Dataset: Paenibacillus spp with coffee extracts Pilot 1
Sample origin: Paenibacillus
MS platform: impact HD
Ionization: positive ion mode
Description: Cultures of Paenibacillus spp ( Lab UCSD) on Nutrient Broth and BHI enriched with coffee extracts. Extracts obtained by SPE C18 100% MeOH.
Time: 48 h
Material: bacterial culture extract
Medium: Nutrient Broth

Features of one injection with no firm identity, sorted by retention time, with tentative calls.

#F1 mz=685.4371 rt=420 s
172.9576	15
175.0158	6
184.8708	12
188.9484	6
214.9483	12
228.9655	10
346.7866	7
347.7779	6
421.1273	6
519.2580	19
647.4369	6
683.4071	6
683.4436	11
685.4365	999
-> The ion is C42H63NaO4P+. Another ion of the same compound would help confirm this.

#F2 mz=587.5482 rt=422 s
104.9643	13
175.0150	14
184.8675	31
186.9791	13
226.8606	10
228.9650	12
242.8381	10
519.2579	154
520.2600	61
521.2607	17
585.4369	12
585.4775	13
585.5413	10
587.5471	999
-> Reads as inorganic or metal-containing ion. This scan alone may not settle the call.

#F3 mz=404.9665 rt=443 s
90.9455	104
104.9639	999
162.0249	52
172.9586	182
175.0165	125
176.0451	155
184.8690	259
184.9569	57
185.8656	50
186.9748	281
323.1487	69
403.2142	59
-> Reads as inorganic or metal-containing ion.

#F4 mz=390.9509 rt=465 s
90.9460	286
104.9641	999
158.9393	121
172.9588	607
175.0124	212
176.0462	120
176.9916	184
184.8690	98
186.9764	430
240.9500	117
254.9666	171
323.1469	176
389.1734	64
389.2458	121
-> Reads as inorganic or metal-containing ion.

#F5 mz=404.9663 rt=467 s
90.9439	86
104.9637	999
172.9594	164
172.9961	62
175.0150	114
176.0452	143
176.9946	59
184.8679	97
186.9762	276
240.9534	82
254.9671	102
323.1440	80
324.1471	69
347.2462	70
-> Reads as inorganic or metal-containing ion.

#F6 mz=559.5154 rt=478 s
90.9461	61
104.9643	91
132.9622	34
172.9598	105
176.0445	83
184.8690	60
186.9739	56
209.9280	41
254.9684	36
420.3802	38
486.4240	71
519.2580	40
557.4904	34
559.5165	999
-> Reads as inorganic or metal-containing ion. This scan alone may not settle the call.

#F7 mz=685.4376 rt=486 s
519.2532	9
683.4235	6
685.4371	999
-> Tentative composition C42H63NaO4P+. Another ion of the same compound would help confirm this.

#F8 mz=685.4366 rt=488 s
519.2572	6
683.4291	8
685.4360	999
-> Tentative composition C42H63NaO4P+. Another ion of the same compound would help confirm this.

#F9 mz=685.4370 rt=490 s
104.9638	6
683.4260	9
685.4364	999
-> The ion is C42H63NaO4P+. Another ion of the same compound would help confirm this.

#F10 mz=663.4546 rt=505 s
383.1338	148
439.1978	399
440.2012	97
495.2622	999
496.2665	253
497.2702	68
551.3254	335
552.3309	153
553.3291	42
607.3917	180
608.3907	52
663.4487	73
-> Precursor loses C4H8 to 607.3917. Tentative composition C42H64O4P+. The call may need more than this one scan.

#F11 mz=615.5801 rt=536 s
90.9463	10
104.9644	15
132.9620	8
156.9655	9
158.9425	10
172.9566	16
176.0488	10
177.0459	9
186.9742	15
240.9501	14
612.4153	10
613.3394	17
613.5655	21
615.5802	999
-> Reads as inorganic or metal-containing ion.

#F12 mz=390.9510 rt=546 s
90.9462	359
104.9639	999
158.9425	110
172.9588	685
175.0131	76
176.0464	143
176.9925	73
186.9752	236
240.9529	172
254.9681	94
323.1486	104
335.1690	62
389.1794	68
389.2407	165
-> Reads as inorganic or metal-containing ion.

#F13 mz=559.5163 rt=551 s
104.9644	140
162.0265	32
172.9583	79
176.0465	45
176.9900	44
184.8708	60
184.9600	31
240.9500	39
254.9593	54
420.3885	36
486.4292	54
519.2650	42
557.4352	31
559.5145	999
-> Reads as inorganic or metal-containing ion. This scan alone may not settle the call.

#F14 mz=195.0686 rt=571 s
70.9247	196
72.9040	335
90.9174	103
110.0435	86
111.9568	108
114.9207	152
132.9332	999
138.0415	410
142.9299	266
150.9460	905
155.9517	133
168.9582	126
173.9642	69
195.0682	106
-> Reads as inorganic or metal-containing ion.

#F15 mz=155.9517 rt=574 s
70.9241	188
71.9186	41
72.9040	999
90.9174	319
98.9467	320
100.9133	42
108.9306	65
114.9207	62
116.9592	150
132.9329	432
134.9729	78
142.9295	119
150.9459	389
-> Reads as inorganic or metal-containing ion.

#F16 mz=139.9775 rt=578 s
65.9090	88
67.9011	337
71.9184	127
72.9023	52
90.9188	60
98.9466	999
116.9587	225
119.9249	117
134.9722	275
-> Reads as inorganic or metal-containing ion.

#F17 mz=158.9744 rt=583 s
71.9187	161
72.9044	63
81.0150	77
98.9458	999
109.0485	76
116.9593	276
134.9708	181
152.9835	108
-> Reads as inorganic or metal-containing ion.

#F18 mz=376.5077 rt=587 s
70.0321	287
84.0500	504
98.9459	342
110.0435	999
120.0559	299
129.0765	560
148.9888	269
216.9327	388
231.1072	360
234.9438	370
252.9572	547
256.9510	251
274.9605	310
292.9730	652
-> Reads as inorganic or metal-containing ion. This scan alone may not settle the call.
